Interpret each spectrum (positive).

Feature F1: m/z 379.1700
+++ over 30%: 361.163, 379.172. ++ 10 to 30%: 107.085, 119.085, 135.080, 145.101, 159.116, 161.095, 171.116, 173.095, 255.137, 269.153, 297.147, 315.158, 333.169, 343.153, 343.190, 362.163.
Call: Probably not a sample metabolite as such: calcium adduct ion, CaC15H33NO5S+. Estimated probability 0.60. It comes off at 5.8 min.

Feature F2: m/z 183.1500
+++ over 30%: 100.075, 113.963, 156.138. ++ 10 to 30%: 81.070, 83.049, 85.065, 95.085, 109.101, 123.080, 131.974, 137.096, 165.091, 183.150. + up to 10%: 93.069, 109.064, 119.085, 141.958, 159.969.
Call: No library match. No formula scored well. Precursor loses HCN to 156.138. Low-mass fragments fit 156.138 C9H18NO+, 137.096 C9H13O+, 123.080 C8H11O+, 109.101 C8H13+, 109.064 C7H9O+, 100.075 C5H10NO+, 95.085 C7H11+, 93.069 C7H9+, 85.065 C5H9O+, 83.049 C5H7O+, 81.070 C6H9+. It comes off at 5.8 min.

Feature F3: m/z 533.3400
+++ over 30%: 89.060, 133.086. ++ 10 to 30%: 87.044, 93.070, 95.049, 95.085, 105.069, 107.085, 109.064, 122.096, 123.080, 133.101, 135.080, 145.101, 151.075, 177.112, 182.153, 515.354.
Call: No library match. No formula scored well. Low-mass fragments fit 151.075 C9H11O2+, 135.080 C9H11O+, 123.080 C8H11O+, 122.096 C8H12N+, 109.064 C7H9O+, 107.085 C8H11+, 105.069 C8H9+, 95.085 C7H11+, 95.049 C6H7O+, 93.070 C7H9+, 89.060 C4H9O2+, 87.044 C4H7O2+. It comes off at 5.6 min.

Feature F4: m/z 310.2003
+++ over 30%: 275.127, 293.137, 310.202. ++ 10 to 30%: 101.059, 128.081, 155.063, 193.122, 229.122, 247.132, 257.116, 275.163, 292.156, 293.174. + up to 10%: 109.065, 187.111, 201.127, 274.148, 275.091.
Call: Tentative composition C17H28NO4+. It comes off at 6.0 min.

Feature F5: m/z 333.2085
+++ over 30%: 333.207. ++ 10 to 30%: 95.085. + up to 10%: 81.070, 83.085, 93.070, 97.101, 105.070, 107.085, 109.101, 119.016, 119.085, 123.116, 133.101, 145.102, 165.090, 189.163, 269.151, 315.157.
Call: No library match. Ranked ion formulas (unconfirmed): C17H33O4S+ (score 0.89, explains 82%); C20H30ClN2+ (score 0.10, explains 70%). If right, neutral C17H32O4S, [M+H]+. Assuming C17H33O4S+: fragments: 189.163 C14H21+, 165.090 C10H13O2+, 123.116 C9H15+, 119.085 C9H11+, 119.016 C4H7O2S+, 109.101 C8H13+, 107.085 C8H11+, 105.070 C8H9+, 97.101 C7H13+, 95.085 C7H11+, 93.070 C7H9+, 83.085 C6H11+, 81.070 C6H9+. It comes off at 5.8 min.

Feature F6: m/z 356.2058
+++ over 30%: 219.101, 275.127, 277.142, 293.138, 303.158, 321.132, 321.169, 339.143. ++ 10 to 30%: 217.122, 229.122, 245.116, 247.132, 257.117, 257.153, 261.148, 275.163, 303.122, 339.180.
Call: Likely formula C18H26O6 ([M+NH4]+, ion C18H30NO6+). Estimated probability 0.96. It comes off at 5.6 min.
Fragment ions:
229.122 C15H17O2+
245.116 C15H17O3+
247.132 C15H19O3+
257.117 C16H17O3+ (loss of C2H13NO3)
257.153 C17H21O2+ (loss of CH9NO4)
261.148 C16H21O3+ (loss of C2H9NO3)
275.127 C16H19O4+ (loss of C2H11NO2)
275.163 C17H23O3+ (loss of CH7NO3)
277.142 C16H21O4+ (loss of C2H9NO2)
293.138 C16H21O5+ (loss of C2H9NO)
303.158 C18H23O4+ (loss of 2 H2O + NH3)
321.169 C18H25O5+ (loss of H2O + NH3)
339.180 C18H27O6+ (loss of NH3)

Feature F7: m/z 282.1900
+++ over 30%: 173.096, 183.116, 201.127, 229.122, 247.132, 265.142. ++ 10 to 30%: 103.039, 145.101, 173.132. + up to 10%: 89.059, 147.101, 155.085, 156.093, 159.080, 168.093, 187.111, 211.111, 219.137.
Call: Tentative composition C12H28NO6+. Another ion of the same compound would help confirm this. Some main peaks are unassigned, so the spectrum may be mixed. It comes off at 5.8 min.

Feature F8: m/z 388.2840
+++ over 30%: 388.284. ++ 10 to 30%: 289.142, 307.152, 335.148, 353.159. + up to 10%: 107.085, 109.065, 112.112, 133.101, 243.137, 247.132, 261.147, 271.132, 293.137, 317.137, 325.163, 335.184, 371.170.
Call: Tentative composition C24H38NO3+. The call may need more than this one scan. It comes off at 5.5 min.

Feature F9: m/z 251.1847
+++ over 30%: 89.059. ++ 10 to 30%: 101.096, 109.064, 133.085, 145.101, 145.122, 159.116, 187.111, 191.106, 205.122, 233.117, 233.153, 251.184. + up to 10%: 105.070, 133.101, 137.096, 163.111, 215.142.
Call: Tentatively Tetraethyleneglycol monobutyl ether, CCCCOCCOCCOCCOCCO or a related isomer (C12H26O5, [M+H]+). Likely class: Organooxygen compounds. Estimated probability 0.57. It comes off at 5.6 min.
Structure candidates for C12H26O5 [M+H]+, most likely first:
Tetraethyleneglycol monobutyl ether, CCCCOCCOCCOCCOCCO (0.41)
none of these (0.59)
Fragment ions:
89.059 C4H9O2+
101.096 C6H13O+
105.070 C8H9+
109.064 C7H9O+
137.096 C9H13O+
145.122 C8H17O2+
163.111 C11H15O+ (loss of CH12O4)
251.184 C12H27O5+ (precursor)

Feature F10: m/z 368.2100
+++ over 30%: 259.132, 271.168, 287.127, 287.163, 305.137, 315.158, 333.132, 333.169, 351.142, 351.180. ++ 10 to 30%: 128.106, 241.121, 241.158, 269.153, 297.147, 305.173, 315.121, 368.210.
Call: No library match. No formula scored well. Low-mass fragments fit 128.106 C7H14NO+. It comes off at 5.8 min.

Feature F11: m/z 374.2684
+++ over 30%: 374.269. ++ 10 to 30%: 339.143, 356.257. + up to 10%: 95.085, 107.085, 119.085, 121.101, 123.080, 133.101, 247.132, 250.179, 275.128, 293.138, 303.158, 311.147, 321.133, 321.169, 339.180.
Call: Likely formula C23H35NO3 ([M+H]+, ion C23H36NO3+). Estimated probability 0.77. It comes off at 5.7 min.
Fragment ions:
95.085 C7H11+
107.085 C8H11+
119.085 C9H11+
123.080 C8H11O+
247.132 C15H19O3+
250.179 C15H24NO2+
356.257 C23H34NO2+ (loss of H2O)
374.269 C23H36NO3+ (precursor)

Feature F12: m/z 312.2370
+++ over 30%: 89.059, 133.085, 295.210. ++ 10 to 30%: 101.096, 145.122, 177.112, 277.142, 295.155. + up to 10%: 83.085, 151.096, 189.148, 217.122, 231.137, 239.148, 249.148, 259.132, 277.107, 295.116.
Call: [M+NH4]+ of C14H30O6; best candidate, uncertain: 2-[2-[2-[2-(2-butoxyethoxy)ethoxy]ethoxy]ethoxy]ethanol, CCCCOCCOCCOCCOCCOCCO. Likely class: Organooxygen compounds. Estimated probability 0.63. It comes off at 5.8 min.
Structure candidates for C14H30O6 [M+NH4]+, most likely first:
2-[2-[2-[2-(2-butoxyethoxy)ethoxy]ethoxy]ethoxy]ethanol, CCCCOCCOCCOCCOCCOCCO (0.63)
none of these (0.37)
Fragment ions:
83.085 C6H11+
89.059 C4H9O2+
101.096 C6H13O+
145.122 C8H17O2+
239.148 C10H23O6+ (loss of C4H11N)
295.210 C14H31O6+ (loss of NH3)

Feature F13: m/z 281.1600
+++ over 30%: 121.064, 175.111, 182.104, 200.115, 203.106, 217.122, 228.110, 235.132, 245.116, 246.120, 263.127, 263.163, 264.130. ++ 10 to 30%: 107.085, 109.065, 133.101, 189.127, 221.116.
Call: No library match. No formula scored well. It comes off at 6.0 min.

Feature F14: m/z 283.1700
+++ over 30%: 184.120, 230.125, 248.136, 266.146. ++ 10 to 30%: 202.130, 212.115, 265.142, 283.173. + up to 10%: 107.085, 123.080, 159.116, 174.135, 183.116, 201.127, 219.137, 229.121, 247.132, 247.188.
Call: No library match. No formula scored well. Low-mass fragments fit 159.116 C12H15+, 123.080 C8H11O+, 107.085 C8H11+. It comes off at 5.9 min.

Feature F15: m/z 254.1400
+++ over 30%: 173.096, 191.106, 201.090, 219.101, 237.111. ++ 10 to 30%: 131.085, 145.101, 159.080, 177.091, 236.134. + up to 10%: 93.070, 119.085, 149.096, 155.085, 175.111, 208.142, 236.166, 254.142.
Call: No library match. No formula scored well. Low-mass fragments fit 149.096 C10H13O+, 131.085 C10H11+, 119.085 C9H11+. It comes off at 5.9 min.

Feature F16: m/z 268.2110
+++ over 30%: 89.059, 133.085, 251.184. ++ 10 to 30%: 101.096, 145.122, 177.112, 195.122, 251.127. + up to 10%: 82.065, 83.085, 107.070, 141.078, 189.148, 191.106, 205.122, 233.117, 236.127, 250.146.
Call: [M+NH4]+ of C12H26O5; best candidate, uncertain: Tetraethyleneglycol monobutyl ether, CCCCOCCOCCOCCOCCO. Likely class: Organooxygen compounds. Estimated probability 0.68. It comes off at 5.6 min.
Structure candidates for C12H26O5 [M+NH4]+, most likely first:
Tetraethyleneglycol monobutyl ether, CCCCOCCOCCOCCOCCO (0.68)
none of these (0.32)
Fragment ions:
83.085 C6H11+
89.059 C4H9O2+
101.096 C6H13O+
107.070 C4H11O3+
145.122 C8H17O2+
195.122 C8H19O5+ (loss of C4H11N)
251.184 C12H27O5+ (loss of NH3)

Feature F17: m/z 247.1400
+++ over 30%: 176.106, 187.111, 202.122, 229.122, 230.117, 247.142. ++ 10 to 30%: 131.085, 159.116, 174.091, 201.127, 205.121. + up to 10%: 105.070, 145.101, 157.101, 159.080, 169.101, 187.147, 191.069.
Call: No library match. No formula scored well. Low-mass fragments fit 105.070 C8H9+. It comes off at 5.5 min.

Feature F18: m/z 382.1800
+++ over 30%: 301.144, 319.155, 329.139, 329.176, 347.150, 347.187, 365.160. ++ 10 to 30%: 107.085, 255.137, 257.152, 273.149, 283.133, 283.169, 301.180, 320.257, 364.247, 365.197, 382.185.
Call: Reads as metal adduct ion. Estimated probability 0.60. It comes off at 5.7 min.

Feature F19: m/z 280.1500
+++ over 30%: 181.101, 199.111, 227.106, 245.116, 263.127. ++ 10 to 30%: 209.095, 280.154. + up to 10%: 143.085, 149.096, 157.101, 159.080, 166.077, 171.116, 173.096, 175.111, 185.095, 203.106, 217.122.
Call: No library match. No formula scored well. It comes off at 5.8 min.

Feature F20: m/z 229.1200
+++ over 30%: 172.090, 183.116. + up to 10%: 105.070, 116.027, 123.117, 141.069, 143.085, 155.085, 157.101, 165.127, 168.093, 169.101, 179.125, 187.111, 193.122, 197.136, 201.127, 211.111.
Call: Tentative composition C13H18NaO2+. Another ion of the same compound would help confirm this. It comes off at 5.9 min.

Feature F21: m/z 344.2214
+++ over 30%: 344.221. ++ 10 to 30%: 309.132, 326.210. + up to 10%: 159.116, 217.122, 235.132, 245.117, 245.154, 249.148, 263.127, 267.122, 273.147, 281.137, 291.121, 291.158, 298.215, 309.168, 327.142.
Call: Likely formula C21H29NO3 ([M+H]+, ion C21H30NO3+). Estimated probability 0.84. It comes off at 5.7 min.
Fragment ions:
159.116 C12H15+
217.122 C14H17O2+
235.132 C14H19O3+
245.117 C15H17O3+ (loss of C6H13N)
245.154 C16H21O2+ (loss of C5H9NO)
249.148 C15H21O3+ (loss of C6H9N)
273.147 C17H21O3+ (loss of C4H9N)
298.215 C20H28NO+ (loss of CH2O2)
326.210 C21H28NO2+ (loss of H2O)
344.221 C21H30NO3+ (precursor)

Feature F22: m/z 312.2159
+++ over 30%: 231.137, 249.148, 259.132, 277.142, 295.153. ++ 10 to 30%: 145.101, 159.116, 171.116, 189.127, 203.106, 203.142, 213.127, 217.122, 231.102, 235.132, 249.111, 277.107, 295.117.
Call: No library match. No formula scored well. It comes off at 5.9 min.

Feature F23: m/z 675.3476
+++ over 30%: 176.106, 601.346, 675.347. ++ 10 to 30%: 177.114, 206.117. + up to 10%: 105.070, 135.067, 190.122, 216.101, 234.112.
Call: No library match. Ranked ion formulas (unconfirmed): C35H51N2O11+ (score 0.25, explains 100%). Precursor loses C2H2O3 to 601.346. It comes off at 5.6 min.

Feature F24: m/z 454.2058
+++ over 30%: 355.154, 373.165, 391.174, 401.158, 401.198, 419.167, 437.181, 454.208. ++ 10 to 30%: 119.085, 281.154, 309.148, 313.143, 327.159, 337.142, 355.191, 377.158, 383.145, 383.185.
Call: Likely formula C22H28O9 ([M+NH4]+, ion C22H32NO9+). This scan alone may not settle the call. Estimated probability 0.92. It comes off at 5.7 min.
Fragment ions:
119.085 C9H11+
281.154 C19H21O2+
309.148 C20H21O3+
313.143 C19H21O4+
327.159 C20H23O4+
337.142 C21H21O4+
355.154 C21H23O5+ (loss of CH9NO4)
373.165 C21H25O6+ (loss of CH7NO3)
377.158 C20H25O7+ (loss of C2H7NO2)
391.174 C21H27O7+ (loss of CH5NO2)
401.158 C22H25O7+ (loss of 2 H2O + NH3)
454.208 C22H32NO9+ (precursor)

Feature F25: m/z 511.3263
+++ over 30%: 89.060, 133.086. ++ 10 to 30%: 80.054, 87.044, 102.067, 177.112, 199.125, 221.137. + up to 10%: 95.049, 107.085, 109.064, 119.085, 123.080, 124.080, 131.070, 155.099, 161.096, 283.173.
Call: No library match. Ranked ion formulas (unconfirmed): C28H47O8+ (score 0.44, explains 79%). Low-mass fragments fit 131.070 C6H11O3+, 119.085 C9H11+, 109.064 C7H9O+, 107.085 C8H11+, 95.049 C6H7O+, 89.060 C4H9O2+, 87.044 C4H7O2+. It comes off at 5.5 min.
